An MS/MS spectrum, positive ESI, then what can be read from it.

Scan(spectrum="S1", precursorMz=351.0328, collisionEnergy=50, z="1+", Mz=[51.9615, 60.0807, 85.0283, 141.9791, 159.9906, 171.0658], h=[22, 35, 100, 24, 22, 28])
No annotation. The spectrum may be mixed. tR 11.0 min.

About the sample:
Organism: Homo sapiens (uninfected)
MS platform: Thermo Orbitrap Exploris 240
Time: 12 h
Health: uninfected
Material: red blood cells
Treatment: vehicle (DMSO)
This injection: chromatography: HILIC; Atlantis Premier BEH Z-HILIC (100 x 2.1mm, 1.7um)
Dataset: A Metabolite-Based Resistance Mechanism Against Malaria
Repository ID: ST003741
